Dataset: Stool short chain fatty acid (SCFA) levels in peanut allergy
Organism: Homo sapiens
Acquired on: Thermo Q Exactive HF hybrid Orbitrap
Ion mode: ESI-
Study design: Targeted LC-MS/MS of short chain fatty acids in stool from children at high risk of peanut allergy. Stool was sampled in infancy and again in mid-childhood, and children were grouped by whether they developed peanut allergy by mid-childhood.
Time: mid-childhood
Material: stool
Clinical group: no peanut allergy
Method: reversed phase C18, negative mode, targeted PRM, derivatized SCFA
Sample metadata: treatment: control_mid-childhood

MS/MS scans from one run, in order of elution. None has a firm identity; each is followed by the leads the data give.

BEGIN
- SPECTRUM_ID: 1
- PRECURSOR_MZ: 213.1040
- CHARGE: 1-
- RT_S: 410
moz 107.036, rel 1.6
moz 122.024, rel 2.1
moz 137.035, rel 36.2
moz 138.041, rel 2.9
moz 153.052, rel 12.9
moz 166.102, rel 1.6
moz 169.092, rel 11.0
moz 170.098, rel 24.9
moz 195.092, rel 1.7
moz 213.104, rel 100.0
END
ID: Mass differences fit HNCO to 170.098.

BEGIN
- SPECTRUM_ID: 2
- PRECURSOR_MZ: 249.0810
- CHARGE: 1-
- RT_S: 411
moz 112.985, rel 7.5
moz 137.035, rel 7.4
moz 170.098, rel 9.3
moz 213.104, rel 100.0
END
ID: Mass differences fit HCl to 213.104. Candidate ion formulas, none certain: C11H19ClO2P- (48% of fragment height).

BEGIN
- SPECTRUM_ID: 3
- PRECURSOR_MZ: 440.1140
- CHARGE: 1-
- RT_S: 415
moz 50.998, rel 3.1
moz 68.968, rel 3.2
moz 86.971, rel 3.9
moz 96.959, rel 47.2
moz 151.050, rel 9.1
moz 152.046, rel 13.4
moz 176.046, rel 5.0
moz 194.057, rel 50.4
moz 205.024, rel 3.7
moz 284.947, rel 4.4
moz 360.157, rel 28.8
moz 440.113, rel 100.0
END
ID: Mass differences fit SO3 to 360.157.

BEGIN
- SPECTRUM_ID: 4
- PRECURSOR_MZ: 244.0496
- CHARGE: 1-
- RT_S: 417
moz 96.912, rel 5.5
moz 98.041, rel 5.1
moz 137.035, rel 11.4, label C6H5N2O2-
moz 145.161, rel 5.5
moz 164.971, rel 6.0
moz 165.067, rel 12.5, label C8H9N2O2- loss of CH2ClNO
moz 208.073, rel 100.0, label C9H10N3O3- loss of HCl
END
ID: Best ion formula, uncertain: C9H11ClN3O3-.
Structure candidates for C9H11N3O3 [M+Cl]-, most likely first: 39% N'-(4-nitrophenyl)propanehydrazide, CCC(=O)NNc1ccc([N+](=O)[O-])cc1; 4% 2-(ethylamino)-5-nitrobenzamide, CCNc1ccc([N+](=O)[O-])cc1C(N)=O; 57% none of these

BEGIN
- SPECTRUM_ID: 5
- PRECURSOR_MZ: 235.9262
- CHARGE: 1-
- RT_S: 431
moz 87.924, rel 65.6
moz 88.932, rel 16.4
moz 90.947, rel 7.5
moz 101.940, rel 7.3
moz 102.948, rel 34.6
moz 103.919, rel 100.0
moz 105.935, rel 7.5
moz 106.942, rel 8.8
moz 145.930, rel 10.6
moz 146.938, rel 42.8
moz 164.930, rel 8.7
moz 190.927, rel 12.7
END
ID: Likely inorganic or metal-containing ion.

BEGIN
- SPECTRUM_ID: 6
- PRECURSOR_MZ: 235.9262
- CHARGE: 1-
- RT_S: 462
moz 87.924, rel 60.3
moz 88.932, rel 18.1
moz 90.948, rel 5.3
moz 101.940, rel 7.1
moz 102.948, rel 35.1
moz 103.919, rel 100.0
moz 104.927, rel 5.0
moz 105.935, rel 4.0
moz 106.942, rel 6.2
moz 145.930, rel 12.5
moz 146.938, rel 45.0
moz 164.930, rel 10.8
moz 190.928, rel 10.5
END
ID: Likely inorganic or metal-containing ion.

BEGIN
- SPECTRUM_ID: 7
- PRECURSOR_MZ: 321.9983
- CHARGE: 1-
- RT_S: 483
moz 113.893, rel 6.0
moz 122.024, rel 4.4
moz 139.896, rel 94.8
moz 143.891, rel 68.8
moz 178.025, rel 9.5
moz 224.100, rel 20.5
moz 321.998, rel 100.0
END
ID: Likely inorganic or metal-containing ion.

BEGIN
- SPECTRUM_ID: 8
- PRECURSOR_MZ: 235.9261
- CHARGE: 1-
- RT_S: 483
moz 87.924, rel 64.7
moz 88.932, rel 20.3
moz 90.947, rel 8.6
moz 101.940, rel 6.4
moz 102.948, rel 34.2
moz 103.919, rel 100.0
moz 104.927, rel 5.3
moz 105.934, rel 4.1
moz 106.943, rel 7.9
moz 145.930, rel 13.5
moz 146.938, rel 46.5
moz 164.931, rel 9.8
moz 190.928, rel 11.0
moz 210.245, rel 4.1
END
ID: Likely inorganic or metal-containing ion.

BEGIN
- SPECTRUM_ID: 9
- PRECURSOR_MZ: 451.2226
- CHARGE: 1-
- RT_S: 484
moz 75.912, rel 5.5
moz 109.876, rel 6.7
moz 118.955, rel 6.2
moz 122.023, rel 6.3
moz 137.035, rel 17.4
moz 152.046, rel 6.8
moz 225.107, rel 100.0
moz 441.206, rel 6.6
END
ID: Possibly a dimer of the ion at 225.107.

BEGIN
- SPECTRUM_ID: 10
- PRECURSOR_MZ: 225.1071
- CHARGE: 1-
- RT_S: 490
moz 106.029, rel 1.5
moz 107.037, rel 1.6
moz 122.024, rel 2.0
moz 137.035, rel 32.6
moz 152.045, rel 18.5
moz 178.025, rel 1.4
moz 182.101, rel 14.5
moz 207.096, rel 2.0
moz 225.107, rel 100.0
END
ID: Mass differences fit HNCO to 182.101.

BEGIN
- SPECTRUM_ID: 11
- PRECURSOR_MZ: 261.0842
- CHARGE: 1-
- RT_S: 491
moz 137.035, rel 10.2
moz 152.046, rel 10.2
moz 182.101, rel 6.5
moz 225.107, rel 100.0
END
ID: Mass differences fit HCl to 225.107. Candidate ion formulas, none certain: C16H15ClF- (45% of fragment height).

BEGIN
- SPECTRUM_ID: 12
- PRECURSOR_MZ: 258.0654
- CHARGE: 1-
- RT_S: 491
moz 137.035, rel 10.9, label C6H5N2O2-
moz 152.045, rel 8.3, label C6H6N3O2-
moz 179.082, rel 5.7, label C9H11N2O2- loss of CH2ClNO
moz 222.065, rel 6.8
moz 222.088, rel 100.0, label C10H12N3O3- loss of HCl
END
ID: Likely formula C10H13N3O3 ([M+Cl]-, ion C10H13ClN3O3-). This ion alone may not settle the call.

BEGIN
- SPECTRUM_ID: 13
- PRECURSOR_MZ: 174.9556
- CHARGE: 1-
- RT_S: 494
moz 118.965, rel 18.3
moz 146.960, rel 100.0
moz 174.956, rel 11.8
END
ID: Probably not a sample metabolite as such: calcium adduct ion, CaC3H3O6-.

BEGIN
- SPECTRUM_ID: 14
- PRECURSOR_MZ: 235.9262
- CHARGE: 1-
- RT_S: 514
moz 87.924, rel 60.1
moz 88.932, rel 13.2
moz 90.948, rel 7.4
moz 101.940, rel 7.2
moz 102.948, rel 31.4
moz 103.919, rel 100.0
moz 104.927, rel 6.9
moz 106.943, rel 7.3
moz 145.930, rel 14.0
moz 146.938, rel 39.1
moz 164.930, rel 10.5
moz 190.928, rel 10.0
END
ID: Likely inorganic or metal-containing ion.

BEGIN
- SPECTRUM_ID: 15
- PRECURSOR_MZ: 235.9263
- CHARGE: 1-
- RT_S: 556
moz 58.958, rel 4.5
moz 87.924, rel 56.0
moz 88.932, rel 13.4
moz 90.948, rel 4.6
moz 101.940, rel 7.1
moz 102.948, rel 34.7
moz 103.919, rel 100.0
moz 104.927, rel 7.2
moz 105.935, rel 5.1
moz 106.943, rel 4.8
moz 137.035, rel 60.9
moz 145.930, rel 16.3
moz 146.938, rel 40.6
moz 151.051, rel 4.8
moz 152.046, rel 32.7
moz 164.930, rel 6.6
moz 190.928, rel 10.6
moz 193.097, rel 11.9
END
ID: Likely inorganic or metal-containing ion.

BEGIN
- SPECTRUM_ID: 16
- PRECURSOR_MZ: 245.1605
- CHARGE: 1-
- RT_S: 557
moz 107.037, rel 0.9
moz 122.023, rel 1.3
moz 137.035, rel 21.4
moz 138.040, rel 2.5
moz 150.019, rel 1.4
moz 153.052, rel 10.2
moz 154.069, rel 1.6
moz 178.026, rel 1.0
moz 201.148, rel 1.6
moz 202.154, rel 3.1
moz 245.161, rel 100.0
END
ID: Mass differences fit HNCO to 202.154.

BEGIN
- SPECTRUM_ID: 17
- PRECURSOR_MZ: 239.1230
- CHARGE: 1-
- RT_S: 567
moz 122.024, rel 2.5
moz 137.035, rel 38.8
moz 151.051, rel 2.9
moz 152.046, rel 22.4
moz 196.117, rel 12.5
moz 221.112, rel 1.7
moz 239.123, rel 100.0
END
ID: Mass differences fit HNCO to 196.117.

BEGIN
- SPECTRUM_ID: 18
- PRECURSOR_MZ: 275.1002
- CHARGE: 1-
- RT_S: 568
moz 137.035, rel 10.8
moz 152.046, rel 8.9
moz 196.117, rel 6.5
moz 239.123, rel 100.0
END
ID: Mass differences fit HCl to 239.123. Candidate ion formulas, none certain: C17H17ClF- (50% of fragment height).

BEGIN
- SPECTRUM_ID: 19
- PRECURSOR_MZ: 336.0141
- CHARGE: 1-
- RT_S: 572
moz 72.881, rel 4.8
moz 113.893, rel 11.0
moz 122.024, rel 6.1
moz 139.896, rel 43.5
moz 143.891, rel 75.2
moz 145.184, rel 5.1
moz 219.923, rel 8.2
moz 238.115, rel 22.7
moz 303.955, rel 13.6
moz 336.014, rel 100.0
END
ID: Likely inorganic or metal-containing ion.

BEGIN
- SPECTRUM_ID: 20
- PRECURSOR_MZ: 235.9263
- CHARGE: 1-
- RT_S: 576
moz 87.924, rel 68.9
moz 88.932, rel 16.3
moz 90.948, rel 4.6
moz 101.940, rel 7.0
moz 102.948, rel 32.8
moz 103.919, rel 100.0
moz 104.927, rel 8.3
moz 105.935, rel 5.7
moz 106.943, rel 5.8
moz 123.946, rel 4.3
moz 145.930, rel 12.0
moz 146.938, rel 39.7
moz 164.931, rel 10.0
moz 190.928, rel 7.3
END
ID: Likely inorganic or metal-containing ion.

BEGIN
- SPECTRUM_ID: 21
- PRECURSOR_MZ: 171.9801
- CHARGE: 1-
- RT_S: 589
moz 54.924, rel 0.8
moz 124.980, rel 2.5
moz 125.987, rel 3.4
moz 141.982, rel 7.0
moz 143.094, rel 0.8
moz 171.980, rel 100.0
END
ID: Likely formula C6H4ClNO3 ([M-H]-, ion C6H3ClNO3-).

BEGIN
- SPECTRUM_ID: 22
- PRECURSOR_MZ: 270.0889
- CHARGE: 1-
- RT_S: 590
moz 92.025, rel 4.6, label C4H2N3-
moz 107.037, rel 1.5
moz 108.021, rel 1.7, label C4H2N3O-
moz 117.034, rel 6.9, label C8H5O-
moz 122.024, rel 37.1, label C6H4NO2-
moz 132.044, rel 11.9, label C8H6NO-
moz 133.052, rel 3.1
moz 136.028, rel 1.7
moz 137.035, rel 28.0, label C6H5N2O2-
moz 150.019, rel 22.1, label C7H4NO3-
moz 152.046, rel 30.1, label C6H6N3O2-
moz 166.013, rel 2.9
moz 178.025, rel 37.6, label C7H4N3O3- loss of C7H8
moz 227.082, rel 18.7, label C13H11N2O2- loss of HNCO
moz 270.089, rel 100.0, label C14H12N3O3- (precursor)
END
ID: Likely N'-(4-nitrophenyl)-2-phenylacetohydrazide, O=C(Cc1ccccc1)NNc1ccc([N+](=O)[O-])cc1 (C14H13N3O3, [M-H]-).
Structure candidates for C14H13N3O3 [M-H]-, most likely first: 74% N'-(4-nitrophenyl)-2-phenylacetohydrazide, O=C(Cc1ccccc1)NNc1ccc([N+](=O)[O-])cc1; 26% none of these

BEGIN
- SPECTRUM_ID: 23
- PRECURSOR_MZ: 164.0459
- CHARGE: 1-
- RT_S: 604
moz 116.037, rel 13.9
moz 119.024, rel 6.2
moz 122.024, rel 10.1, label C6H4NO2- loss of CH2N2
moz 132.032, rel 5.5
moz 133.040, rel 9.3
moz 136.027, rel 5.6
moz 137.035, rel 29.9, label C6H5N2O2- loss of HCN
moz 146.035, rel 100.0, label C7H4N3O- loss of H2O
moz 164.046, rel 33.9, label C7H6N3O2- (precursor)
END
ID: Best ion formula, uncertain: C7H6N3O2-.

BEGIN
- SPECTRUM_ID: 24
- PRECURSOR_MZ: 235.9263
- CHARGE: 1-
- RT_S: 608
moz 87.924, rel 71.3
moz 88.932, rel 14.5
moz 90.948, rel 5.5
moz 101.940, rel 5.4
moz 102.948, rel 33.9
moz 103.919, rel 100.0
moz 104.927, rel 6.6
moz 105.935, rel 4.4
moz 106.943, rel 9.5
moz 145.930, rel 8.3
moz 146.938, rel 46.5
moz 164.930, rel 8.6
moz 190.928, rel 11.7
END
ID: Likely inorganic or metal-containing ion.

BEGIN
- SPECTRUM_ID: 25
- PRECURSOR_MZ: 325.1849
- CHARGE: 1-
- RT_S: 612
moz 58.207, rel 1.0
moz 72.354, rel 1.0
moz 175.067, rel 1.3
moz 183.012, rel 14.3, label C8H7O3S-
moz 195.464, rel 1.1
moz 325.185, rel 100.0, label C18H29O3S- (precursor)
END
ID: Likely Dodecylbenzenesulfonic acid, CCCCCCCCCCCCc1ccc(S(=O)(=O)O)cc1 or a close isomer (C18H30O3S, [M-H]-). Likely class: Benzene and substituted derivatives. A better scan would help confirm this.
Structure candidates for C18H30O3S [M-H]-, most likely first: 44% Dodecylbenzenesulfonic acid, CCCCCCCCCCCCc1ccc(S(=O)(=O)O)cc1; 10% 4-dodecan-3-ylbenzenesulfonic acid, CCCCCCCCCC(CC)c1ccc(S(=O)(=O)O)cc1; 46% none of these
